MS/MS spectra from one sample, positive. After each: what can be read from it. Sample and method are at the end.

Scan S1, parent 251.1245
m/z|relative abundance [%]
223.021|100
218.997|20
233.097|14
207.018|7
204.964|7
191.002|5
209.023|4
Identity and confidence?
Tentative composition C12H20NaO4+. This ion alone may not settle the call. Much of the strong signal is not assigned to this ion. RT 9.2 min.

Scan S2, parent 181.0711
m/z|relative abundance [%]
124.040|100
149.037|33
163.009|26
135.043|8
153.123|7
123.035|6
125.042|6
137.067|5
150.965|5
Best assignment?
Tentative composition C7H9N4O2+. A better scan would help confirm this. RT 9.3 min.
Assigned peaks: 124.040 C6H6NO2+ (CH3N3 lost)
Candidates for C7H8N4O2 [M+H]+, with the chance of each: Theophylline, Cn1c(=O)c2[nH]cnc2n(C)c1=O: 31% | Paraxanthine, Cn1c(O)nc2ncn(C)c2c1=O: 8% | Cn1c2ncnc-2c(O)n(C)c1=O: 4% | other: 57%

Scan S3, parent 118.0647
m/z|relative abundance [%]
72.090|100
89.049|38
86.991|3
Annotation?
Tentative composition C8H8N+. A better scan would help confirm this. Much of the strong signal is not assigned to this ion. RT 8.9 min.

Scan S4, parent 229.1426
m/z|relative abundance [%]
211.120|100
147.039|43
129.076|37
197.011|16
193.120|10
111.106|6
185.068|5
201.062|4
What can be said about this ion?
Composition C12H21O4+; not identified further. A better scan would help confirm this. Much of the strong signal is not assigned to this ion. RT 9.3 min.

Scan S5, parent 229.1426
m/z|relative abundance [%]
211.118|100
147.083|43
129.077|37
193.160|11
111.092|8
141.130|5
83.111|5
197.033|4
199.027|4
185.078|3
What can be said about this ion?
Tentative composition C12H21O4+. A better scan would help confirm this. Much of the strong signal is not assigned to this ion. RT 8.8 min.

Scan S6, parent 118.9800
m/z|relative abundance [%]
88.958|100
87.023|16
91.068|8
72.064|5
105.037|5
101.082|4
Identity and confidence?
Likely inorganic or metal-containing ion. A better scan would help confirm this. RT 9.2 min.

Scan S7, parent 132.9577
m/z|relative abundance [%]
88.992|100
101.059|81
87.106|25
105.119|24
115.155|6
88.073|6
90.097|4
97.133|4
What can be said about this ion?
Likely inorganic or metal-containing ion. A better scan would help confirm this. RT 9.2 min.

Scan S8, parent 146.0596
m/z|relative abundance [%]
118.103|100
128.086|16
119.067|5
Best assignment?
Tentative composition C9H8NO+. A better scan would help confirm this. Much of the strong signal is not assigned to this ion. RT 9.1 min.

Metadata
Species: Homo sapiens
Acquired on: LTQ Orbitrap Velos (Thermo Scientific)
This injection: material: maternal plasma
Dataset: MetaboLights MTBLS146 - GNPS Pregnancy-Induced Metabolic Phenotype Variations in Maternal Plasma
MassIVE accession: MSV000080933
